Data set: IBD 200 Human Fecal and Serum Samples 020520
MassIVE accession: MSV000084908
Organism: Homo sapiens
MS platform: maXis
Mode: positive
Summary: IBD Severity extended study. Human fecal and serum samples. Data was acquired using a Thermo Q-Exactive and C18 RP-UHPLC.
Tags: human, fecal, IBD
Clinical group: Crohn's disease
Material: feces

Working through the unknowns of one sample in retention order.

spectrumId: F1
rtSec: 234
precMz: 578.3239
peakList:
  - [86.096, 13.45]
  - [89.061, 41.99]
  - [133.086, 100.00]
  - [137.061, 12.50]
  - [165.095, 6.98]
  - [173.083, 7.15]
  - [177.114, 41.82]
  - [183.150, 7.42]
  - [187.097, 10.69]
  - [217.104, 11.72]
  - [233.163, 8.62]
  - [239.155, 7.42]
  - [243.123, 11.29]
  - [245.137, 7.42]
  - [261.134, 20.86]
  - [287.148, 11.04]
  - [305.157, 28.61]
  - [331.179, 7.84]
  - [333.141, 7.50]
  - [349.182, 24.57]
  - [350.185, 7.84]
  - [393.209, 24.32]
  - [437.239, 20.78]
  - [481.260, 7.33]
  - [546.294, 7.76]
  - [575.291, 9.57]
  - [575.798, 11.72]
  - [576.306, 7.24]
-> Fragments with one fitting formula: 89.061 C4H9O2+, 86.096 C5H12N+. Often a marker: 89.061 (polyethylene glycol unit); isomers are possible. No confident formula. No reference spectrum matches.

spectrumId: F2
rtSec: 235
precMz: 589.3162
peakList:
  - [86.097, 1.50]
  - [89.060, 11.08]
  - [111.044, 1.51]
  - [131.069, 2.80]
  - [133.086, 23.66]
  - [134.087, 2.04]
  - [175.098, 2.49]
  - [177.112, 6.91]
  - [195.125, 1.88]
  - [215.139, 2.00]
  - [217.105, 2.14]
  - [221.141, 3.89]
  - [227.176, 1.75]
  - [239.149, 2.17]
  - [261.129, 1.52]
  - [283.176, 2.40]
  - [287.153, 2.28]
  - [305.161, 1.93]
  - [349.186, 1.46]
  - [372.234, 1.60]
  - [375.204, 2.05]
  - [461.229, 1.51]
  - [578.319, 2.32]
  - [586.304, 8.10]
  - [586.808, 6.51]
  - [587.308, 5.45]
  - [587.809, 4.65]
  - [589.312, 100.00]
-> Fragments with one fitting formula: 89.060 C4H9O2+, 86.097 C5H12N+. Often a marker: 89.060 (polyethylene glycol unit); isomers are possible. No confident formula. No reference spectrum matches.

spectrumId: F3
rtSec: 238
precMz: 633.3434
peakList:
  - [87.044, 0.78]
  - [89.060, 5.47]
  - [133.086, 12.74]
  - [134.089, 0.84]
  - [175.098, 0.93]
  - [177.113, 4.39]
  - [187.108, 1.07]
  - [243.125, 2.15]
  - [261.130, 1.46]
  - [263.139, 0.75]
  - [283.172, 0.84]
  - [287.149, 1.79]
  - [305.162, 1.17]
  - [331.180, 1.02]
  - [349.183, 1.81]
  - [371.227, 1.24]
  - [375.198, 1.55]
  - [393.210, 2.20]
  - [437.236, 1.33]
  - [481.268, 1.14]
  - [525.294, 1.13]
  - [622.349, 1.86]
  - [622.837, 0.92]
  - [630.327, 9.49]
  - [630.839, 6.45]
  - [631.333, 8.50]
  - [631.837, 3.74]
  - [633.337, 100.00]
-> Fragments with one fitting formula: 89.060 C4H9O2+, 87.044 C4H7O2+. Often a marker: 89.060 (polyethylene glycol unit); isomers are possible. No confident formula. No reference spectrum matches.

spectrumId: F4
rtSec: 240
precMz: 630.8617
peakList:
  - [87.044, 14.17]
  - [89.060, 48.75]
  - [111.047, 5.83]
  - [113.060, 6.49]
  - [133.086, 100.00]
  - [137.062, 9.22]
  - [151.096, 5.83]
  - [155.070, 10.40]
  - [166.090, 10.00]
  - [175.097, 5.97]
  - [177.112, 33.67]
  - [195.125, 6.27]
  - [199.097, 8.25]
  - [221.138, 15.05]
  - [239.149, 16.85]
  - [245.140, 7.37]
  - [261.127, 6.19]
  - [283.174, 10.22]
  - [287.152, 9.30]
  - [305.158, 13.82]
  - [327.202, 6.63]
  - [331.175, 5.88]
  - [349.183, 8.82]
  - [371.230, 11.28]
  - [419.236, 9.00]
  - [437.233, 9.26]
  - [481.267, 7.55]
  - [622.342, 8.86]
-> Fragments with one fitting formula: 89.060 C4H9O2+, 87.044 C4H7O2+. Often a marker: 89.060 (polyethylene glycol unit); isomers are possible. No confident formula. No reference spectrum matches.

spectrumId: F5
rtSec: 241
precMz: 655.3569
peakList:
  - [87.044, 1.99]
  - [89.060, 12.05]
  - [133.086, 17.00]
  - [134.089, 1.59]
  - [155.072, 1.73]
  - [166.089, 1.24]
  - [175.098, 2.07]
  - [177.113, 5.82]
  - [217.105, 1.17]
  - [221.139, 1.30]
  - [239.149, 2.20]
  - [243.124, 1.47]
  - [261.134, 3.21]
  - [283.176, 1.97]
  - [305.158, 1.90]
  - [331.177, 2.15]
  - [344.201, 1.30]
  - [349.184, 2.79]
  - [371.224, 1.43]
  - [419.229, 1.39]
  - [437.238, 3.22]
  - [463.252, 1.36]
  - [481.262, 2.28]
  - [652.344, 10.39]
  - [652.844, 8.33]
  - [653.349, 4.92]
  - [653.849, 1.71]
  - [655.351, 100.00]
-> Likely formula C28H56O15 ([M+Na]+, ion C28H56NaO15+). This scan alone may not settle the call. Confidence 0.71.
Ranked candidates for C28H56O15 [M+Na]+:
  COC(=O)CCOCCOCCOCCOCCOCCOCCOCCOCCOCCOCCOCCOCCO, p=0.28
  not listed, p=0.72
Annotated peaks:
  87.044 = C4H7O2+
  89.060 = C4H9O2+
  133.086 = C6H13O3+
  155.072 = C8H11O3+
  175.098 = C8H15O4+
  177.113 = C8H17O4+
  217.105 = C8H18NaO5+
  221.139 = C10H21O5+
  239.149 = C10H23O6+
  243.124 = C12H19O5+
  261.134 = C12H21O6+
  283.176 = C12H27O7+
  331.177 = C16H27O7+
  419.229 = C18H36NaO9+
  463.252 = C20H40NaO10+
  481.262 = C20H42NaO11+

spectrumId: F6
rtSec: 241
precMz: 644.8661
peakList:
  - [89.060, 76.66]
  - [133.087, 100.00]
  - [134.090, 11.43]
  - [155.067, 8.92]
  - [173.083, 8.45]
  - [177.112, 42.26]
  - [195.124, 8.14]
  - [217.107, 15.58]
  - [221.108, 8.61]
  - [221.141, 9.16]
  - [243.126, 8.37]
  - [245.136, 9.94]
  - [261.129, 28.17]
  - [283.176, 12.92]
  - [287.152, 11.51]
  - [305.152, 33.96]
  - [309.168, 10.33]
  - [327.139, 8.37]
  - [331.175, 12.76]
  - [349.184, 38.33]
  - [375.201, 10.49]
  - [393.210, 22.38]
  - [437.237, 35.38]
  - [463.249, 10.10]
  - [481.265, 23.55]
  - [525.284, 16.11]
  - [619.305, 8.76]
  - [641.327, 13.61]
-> Fragments with one fitting formula: 89.060 C4H9O2+. Often a marker: 89.060 (polyethylene glycol unit); isomers are possible. No confident formula. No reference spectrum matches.

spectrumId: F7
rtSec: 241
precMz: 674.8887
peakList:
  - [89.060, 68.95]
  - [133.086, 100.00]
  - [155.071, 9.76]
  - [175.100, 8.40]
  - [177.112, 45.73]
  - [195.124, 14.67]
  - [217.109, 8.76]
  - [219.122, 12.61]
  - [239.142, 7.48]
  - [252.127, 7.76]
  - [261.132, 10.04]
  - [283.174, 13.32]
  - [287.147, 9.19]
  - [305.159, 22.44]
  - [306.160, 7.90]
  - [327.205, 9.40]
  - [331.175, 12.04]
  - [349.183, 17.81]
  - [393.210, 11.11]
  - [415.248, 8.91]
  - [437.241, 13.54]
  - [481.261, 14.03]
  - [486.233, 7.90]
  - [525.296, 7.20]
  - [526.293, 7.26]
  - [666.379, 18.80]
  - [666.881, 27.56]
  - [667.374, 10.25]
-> Fragments with one fitting formula: 89.060 C4H9O2+. Often a marker: 89.060 (polyethylene glycol unit); isomers are possible. No confident formula. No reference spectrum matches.

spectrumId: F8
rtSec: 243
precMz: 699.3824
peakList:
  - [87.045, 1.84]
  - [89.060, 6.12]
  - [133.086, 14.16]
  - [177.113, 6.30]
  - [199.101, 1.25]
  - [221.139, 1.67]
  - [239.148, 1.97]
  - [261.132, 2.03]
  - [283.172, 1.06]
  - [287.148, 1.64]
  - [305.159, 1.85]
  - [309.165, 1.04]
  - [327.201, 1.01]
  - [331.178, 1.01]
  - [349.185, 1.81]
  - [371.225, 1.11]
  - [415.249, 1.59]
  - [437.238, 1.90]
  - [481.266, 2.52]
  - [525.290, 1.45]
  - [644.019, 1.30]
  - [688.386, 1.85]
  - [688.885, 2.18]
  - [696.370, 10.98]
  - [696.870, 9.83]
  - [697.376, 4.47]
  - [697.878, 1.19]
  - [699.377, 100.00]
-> Fragments with one fitting formula: 89.060 C4H9O2+, 87.045 C4H7O2+. Often a marker: 89.060 (polyethylene glycol unit); isomers are possible. No confident formula. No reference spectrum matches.

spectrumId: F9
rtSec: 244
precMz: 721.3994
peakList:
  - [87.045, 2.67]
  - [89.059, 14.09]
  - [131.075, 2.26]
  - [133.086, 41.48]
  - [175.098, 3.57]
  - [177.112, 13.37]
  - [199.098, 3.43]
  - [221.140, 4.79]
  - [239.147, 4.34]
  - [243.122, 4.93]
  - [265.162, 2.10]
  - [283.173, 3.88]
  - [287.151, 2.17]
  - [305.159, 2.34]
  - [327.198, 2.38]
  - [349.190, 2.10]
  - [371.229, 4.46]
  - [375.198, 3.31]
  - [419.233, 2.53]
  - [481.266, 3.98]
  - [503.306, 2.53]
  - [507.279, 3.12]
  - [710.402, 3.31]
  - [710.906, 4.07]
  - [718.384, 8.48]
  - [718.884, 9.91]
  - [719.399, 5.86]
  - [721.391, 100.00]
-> Fragments with one fitting formula: 89.059 C4H9O2+, 87.045 C4H7O2+. Often a marker: 89.059 (polyethylene glycol unit); isomers are possible. No confident formula. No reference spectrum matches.

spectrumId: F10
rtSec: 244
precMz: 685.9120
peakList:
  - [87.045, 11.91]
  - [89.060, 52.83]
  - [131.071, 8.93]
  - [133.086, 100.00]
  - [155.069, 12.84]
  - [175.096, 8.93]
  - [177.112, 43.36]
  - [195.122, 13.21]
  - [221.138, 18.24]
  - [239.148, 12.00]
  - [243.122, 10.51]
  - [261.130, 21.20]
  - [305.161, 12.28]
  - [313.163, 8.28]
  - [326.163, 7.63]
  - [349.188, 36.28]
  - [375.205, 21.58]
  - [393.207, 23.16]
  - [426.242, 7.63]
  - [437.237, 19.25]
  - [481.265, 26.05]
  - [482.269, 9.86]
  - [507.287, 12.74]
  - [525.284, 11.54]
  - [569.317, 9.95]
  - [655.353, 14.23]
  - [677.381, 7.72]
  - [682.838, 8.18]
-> Fragments with one fitting formula: 89.060 C4H9O2+, 87.045 C4H7O2+. Often a marker: 89.060 (polyethylene glycol unit); isomers are possible. No confident formula. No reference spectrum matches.

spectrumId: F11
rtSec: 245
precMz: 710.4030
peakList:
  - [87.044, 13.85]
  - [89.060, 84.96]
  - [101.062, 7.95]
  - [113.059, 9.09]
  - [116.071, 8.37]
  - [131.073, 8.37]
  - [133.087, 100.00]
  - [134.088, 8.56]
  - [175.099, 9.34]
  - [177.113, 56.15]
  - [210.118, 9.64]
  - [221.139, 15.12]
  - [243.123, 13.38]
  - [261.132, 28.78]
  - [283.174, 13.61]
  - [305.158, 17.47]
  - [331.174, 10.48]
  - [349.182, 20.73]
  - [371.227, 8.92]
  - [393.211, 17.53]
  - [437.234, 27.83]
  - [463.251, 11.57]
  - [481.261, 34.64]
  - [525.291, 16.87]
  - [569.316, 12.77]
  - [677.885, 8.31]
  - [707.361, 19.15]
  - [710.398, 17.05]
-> Fragments with one fitting formula: 116.071 C5H10NO2+, 89.060 C4H9O2+, 87.044 C4H7O2+. Often a marker: 89.060 (polyethylene glycol unit); isomers are possible. No confident formula. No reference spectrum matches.

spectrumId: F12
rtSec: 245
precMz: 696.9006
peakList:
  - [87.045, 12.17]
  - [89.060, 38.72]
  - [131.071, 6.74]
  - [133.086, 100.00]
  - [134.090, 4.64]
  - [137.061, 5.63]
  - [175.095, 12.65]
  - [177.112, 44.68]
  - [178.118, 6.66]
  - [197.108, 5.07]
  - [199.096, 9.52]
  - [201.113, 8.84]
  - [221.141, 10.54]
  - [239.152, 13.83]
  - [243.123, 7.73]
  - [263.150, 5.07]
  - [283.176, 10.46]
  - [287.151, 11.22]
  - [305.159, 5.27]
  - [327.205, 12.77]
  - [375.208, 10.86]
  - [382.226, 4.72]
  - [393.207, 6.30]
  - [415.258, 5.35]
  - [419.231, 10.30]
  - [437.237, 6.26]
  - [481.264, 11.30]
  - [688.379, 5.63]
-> Fragments with one fitting formula: 89.060 C4H9O2+, 87.045 C4H7O2+. Often a marker: 89.060 (polyethylene glycol unit); isomers are possible. No confident formula. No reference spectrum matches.

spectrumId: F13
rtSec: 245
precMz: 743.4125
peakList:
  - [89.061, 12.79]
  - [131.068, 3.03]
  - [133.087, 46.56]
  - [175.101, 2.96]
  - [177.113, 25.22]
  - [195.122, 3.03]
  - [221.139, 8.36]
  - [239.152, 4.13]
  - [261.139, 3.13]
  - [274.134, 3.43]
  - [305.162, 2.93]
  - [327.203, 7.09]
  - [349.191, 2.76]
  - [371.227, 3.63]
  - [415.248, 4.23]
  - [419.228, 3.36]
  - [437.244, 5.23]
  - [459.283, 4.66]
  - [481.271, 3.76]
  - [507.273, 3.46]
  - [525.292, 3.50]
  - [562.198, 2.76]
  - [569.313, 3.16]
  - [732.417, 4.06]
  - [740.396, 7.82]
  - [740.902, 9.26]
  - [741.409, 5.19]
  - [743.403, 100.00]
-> Ion formula probably C34H63O17+. Confidence 0.56.
Ranked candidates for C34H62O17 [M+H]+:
  C=CC(=O)OCCOCCOCCOCCOCCOCCOCCOCCOCCOCCOCCOCCOCCOCCOC(=O)C=C, p=0.21
  C=C(C)C(=O)OCCOCCOCCOCCOCCOCCOCCOCCOCCOCCOCCOCCOC(=O)CCCCC(=O)O, p=0.04
  not listed, p=0.75
Annotated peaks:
  133.087 = C6H13O3+
  177.113 = C8H17O4+
  195.122 = C8H19O5+
  221.139 = C10H21O5+
  305.162 = C14H25O7+
  327.203 = C14H31O8+
  371.227 = C16H35O9+
  419.228 = C20H35O9+
  459.283 = C20H43O11+
  525.292 = C24H45O12+
  743.403 = C34H63O17+ (precursor)

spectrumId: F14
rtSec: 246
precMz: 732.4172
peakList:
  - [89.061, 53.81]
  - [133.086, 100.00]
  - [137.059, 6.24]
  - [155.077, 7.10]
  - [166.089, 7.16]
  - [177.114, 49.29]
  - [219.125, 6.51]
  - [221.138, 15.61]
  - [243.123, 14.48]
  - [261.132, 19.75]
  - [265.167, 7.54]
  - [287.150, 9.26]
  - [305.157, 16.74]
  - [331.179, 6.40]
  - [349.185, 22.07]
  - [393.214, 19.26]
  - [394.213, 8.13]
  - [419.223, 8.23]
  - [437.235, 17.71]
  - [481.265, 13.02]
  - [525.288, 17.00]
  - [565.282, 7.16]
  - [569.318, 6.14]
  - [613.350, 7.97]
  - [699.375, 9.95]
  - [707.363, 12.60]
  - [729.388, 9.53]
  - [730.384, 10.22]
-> Fragments with one fitting formula: 89.061 C4H9O2+. Often a marker: 89.061 (polyethylene glycol unit); isomers are possible. Candidate ion formulas, none certain: C43H58NO9+ 0.12. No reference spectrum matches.

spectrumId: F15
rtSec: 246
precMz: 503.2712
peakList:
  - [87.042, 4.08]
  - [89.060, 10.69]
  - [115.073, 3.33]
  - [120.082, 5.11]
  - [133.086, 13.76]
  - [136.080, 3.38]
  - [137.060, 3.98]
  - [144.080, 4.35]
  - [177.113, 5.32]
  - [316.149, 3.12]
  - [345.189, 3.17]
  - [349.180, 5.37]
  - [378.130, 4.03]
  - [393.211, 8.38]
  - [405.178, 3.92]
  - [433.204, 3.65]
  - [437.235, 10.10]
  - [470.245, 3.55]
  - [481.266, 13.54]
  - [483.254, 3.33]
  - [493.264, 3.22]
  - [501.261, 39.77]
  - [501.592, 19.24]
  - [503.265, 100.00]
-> Fragments with one fitting formula: 120.082 C8H10N+, 89.060 C4H9O2+. Often a marker: 89.060 (polyethylene glycol unit); isomers are possible. No confident formula. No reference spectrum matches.

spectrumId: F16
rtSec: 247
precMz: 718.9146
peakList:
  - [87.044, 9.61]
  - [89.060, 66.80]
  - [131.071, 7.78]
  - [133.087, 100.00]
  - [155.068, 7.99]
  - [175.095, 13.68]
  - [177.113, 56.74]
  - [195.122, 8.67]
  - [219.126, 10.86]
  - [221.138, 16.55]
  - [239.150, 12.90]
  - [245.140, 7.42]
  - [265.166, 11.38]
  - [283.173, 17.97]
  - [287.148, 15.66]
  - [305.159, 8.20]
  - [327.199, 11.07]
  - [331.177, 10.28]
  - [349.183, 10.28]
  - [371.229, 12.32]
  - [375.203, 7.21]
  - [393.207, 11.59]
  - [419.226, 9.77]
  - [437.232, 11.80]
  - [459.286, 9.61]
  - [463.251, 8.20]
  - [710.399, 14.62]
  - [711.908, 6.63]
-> Fragments with one fitting formula: 89.060 C4H9O2+, 87.044 C4H7O2+. Often a marker: 89.060 (polyethylene glycol unit); isomers are possible. No confident formula. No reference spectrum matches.

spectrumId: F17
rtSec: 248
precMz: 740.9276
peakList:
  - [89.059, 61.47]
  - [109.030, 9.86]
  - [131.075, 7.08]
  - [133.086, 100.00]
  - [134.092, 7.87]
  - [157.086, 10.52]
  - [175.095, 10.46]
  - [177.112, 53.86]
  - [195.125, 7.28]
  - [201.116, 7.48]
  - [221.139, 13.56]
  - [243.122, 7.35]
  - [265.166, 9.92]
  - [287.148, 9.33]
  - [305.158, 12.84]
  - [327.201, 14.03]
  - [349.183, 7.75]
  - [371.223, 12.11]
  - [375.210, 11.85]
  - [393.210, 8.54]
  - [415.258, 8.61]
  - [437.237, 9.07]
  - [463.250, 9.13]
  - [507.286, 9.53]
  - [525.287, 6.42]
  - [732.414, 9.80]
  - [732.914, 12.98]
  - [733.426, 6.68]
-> Fragments with one fitting formula: 109.030 C6H5O2+, 89.059 C4H9O2+. Often a marker: 89.059 (polyethylene glycol unit); isomers are possible. No confident formula. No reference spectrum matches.

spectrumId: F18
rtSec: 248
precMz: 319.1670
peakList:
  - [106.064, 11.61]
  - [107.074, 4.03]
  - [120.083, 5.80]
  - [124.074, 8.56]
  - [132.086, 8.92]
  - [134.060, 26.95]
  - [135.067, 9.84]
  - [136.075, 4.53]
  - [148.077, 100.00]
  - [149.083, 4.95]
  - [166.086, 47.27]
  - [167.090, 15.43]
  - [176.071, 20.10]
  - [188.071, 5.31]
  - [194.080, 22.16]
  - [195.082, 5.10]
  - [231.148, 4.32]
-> Likely formula C17H22N2O4 ([M+H]+, ion C17H23N2O4+). Confidence 0.87.
Annotated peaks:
  134.060 = C8H8NO+
  136.075 = C8H10NO+
  148.077 = C9H10NO+
  166.086 = C9H12NO2+
  176.071 = C10H10NO2+
  188.071 = C11H10NO2+
  194.080 = C10H12NO3+

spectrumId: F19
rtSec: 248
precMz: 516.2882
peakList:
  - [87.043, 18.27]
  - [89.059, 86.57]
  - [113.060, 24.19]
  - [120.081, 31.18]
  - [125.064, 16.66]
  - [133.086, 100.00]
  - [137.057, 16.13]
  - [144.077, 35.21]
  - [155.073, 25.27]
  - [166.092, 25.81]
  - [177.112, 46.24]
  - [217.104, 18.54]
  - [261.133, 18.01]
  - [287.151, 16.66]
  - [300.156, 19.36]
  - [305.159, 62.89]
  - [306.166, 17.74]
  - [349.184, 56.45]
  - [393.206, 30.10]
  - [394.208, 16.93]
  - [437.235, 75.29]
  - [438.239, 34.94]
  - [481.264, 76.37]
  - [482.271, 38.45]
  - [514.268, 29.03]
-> Fragments with one fitting formula: 120.081 C8H10N+, 89.059 C4H9O2+, 87.043 C4H7O2+. Often a marker: 120.081 (phenylalanine immonium), 89.059 (polyethylene glycol unit); isomers are possible. No confident formula. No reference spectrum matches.
